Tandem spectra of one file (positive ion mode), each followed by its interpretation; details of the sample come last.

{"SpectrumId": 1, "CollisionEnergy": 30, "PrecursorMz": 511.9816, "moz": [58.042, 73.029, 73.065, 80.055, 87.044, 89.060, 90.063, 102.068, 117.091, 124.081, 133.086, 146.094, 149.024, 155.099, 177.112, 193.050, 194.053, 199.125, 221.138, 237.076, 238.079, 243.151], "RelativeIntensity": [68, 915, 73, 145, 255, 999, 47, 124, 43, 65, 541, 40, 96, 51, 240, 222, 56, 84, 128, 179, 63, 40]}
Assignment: By mass alone: 89.060 C4H9O2+, 87.044 C4H7O2+, 73.065 C4H9O+, 73.029 C3H5O2+. The spectrum may be mixed. Eluted at 10.4 min.

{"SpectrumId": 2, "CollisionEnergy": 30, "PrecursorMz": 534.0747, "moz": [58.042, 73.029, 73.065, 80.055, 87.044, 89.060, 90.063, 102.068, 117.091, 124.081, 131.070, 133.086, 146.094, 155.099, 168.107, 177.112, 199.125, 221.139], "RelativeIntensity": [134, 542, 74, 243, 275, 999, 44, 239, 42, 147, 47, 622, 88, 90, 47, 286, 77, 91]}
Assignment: By mass alone: 89.060 C4H9O2+, 87.044 C4H7O2+, 73.065 C4H9O+, 73.029 C3H5O2+. The spectrum may be mixed. Eluted at 10.5 min.

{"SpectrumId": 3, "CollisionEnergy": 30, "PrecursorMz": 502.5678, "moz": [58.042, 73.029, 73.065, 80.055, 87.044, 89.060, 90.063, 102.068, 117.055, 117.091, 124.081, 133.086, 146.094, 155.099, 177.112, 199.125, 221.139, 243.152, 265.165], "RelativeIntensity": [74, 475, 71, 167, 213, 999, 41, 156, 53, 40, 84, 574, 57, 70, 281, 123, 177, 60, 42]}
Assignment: By mass alone: 117.055 C5H9O3+, 89.060 C4H9O2+, 87.044 C4H7O2+, 73.065 C4H9O+, 73.029 C3H5O2+. The spectrum may be mixed. Eluted at 10.3 min.

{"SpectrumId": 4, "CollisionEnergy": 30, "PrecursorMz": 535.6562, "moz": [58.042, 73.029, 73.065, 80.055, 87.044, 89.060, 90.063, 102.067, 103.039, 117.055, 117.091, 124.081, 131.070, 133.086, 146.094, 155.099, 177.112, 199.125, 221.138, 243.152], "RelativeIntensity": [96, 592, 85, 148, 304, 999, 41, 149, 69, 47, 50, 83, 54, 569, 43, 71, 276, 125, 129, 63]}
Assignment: By mass alone: 131.070 C6H11O3+, 117.091 C6H13O2+, 103.039 C4H7O3+, 89.060 C4H9O2+, 87.044 C4H7O2+, 73.065 C4H9O+, 73.029 C3H5O2+. The spectrum may be mixed. Eluted at 10.5 min.

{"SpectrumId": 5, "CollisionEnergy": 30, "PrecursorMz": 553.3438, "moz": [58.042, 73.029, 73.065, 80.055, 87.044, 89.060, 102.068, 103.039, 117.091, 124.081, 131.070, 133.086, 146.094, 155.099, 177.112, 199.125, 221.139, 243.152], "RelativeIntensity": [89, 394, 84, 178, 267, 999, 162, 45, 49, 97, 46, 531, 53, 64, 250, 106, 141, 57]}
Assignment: By mass alone: 89.060 C4H9O2+, 87.044 C4H7O2+, 73.065 C4H9O+, 73.029 C3H5O2+. The spectrum may be mixed. Eluted at 10.6 min.

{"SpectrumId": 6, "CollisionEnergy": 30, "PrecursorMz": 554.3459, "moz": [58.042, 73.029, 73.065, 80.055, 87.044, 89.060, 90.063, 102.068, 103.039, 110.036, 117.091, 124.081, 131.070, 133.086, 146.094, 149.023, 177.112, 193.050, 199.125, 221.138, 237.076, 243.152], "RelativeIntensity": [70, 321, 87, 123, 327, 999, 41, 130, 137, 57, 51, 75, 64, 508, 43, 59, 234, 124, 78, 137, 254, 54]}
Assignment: Candidate ion formulas, none certain: C26H53NO9P+ 0.66. If right, neutral C26H52NO9P, [M+H]+. Assuming C26H53NO9P+: assigned ions: 237.076 C12H13O5+, 89.060 C4H9O2+, 87.044 C4H7O2+, 73.029 C3H5O2+. The spectrum may be mixed. Eluted at 10.6 min.

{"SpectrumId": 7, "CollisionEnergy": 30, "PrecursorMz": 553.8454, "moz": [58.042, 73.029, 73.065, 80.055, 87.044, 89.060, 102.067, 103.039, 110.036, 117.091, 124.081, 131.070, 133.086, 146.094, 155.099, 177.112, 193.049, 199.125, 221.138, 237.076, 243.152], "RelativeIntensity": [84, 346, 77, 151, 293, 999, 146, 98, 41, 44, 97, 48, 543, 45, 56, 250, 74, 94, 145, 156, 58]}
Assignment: By mass alone: 103.039 C4H7O3+, 89.060 C4H9O2+, 87.044 C4H7O2+, 73.065 C4H9O+, 73.029 C3H5O2+. The spectrum may be mixed. Eluted at 10.6 min.

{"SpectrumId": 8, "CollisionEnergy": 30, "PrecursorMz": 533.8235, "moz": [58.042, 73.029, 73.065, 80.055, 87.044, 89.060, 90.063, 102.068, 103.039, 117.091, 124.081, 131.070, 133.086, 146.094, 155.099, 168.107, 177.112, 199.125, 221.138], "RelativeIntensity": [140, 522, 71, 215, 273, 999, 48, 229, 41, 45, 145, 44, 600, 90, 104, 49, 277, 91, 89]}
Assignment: By mass alone: 89.060 C4H9O2+, 87.044 C4H7O2+, 73.065 C4H9O+, 73.029 C3H5O2+. The spectrum may be mixed. Eluted at 10.5 min.

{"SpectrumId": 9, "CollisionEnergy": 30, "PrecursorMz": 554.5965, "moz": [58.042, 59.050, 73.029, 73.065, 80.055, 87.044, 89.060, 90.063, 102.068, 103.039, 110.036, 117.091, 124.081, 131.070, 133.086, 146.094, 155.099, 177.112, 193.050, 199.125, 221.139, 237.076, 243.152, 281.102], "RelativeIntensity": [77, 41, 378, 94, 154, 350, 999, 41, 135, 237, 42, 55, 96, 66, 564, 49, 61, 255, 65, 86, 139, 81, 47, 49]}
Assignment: By mass alone: 131.070 C6H11O3+, 117.091 C6H13O2+, 103.039 C4H7O3+, 89.060 C4H9O2+, 87.044 C4H7O2+, 73.065 C4H9O+, 73.029 C3H5O2+. The spectrum may be mixed. Eluted at 10.6 min.

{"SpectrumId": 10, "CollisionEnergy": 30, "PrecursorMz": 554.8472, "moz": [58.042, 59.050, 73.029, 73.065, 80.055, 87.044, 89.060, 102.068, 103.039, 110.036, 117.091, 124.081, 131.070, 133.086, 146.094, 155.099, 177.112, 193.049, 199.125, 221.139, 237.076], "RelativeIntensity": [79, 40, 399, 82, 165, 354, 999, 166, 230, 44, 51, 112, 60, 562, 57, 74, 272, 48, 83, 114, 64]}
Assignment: By mass alone: 131.070 C6H11O3+, 117.091 C6H13O2+, 103.039 C4H7O3+, 89.060 C4H9O2+, 87.044 C4H7O2+, 73.065 C4H9O+, 73.029 C3H5O2+. The spectrum may be mixed. Eluted at 10.6 min.

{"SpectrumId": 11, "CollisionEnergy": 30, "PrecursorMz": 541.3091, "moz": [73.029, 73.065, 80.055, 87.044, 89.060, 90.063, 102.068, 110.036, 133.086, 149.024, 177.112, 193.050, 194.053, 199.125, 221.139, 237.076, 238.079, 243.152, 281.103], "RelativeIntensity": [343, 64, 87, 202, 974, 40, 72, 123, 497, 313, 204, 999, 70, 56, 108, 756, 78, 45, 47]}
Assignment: Likely multiply charged ion. Another ion of the same compound would help confirm this. The spectrum may be mixed. Eluted at 10.4 min.

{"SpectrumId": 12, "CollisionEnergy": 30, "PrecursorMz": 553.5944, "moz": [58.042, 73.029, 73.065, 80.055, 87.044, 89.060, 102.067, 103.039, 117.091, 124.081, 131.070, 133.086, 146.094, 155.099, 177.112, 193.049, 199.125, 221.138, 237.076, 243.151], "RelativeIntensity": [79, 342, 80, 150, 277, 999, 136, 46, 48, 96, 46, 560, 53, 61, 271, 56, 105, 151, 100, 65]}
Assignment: By mass alone: 89.060 C4H9O2+, 87.044 C4H7O2+, 73.065 C4H9O+, 73.029 C3H5O2+. The spectrum may be mixed. Eluted at 10.6 min.

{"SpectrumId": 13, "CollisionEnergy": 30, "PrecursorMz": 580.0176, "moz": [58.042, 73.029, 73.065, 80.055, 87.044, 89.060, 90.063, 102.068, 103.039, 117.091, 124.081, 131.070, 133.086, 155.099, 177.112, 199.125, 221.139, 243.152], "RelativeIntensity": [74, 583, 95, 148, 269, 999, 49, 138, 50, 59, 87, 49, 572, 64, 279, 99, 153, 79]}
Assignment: By mass alone: 117.091 C6H13O2+, 103.039 C4H7O3+, 89.060 C4H9O2+, 87.044 C4H7O2+, 73.065 C4H9O+, 73.029 C3H5O2+. The spectrum may be mixed. Eluted at 10.7 min.

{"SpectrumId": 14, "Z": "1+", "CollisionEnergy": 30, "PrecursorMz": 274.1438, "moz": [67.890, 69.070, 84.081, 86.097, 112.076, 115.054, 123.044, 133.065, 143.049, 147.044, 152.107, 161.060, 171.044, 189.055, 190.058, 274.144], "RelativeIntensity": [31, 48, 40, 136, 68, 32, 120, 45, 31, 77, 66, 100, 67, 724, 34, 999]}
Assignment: Fragment formulas: 189.055 C11H9O3+, 161.060 C10H9O2+, 147.044 C9H7O2+, 123.044 C7H7O2+, 112.076 C6H10NO+, 86.097 C5H12N+. Tentatively O=C(C=CC=Cc1ccc(O)c(O)c1)N1CCCCC1 (C16H19NO3, [M+H]+). Class: Piperidines. Eluted at 10.4 min.
Chance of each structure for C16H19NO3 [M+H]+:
- O=C(C=CC=Cc1ccc(O)c(O)c1)N1CCCCC1 (66%)
- none of these (34%)

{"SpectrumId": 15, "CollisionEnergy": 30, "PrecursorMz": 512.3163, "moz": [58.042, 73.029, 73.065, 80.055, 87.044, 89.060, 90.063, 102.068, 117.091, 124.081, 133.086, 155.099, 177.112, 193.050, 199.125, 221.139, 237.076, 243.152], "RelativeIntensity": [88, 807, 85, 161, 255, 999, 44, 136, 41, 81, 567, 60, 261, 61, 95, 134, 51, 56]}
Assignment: By mass alone: 89.060 C4H9O2+, 87.044 C4H7O2+, 73.065 C4H9O+, 73.029 C3H5O2+. The spectrum may be mixed. Eluted at 10.4 min.

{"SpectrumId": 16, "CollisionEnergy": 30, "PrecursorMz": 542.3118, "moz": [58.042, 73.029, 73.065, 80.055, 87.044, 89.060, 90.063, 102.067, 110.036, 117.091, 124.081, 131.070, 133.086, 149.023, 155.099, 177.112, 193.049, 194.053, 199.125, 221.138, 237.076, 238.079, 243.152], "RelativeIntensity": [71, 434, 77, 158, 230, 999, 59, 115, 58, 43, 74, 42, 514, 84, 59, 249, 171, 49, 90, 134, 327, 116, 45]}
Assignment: By mass alone: 89.060 C4H9O2+, 87.044 C4H7O2+, 73.065 C4H9O+, 73.029 C3H5O2+. The spectrum may be mixed. Eluted at 10.5 min.

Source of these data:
Instrument: Thermo Scientific Q Exactive Plus
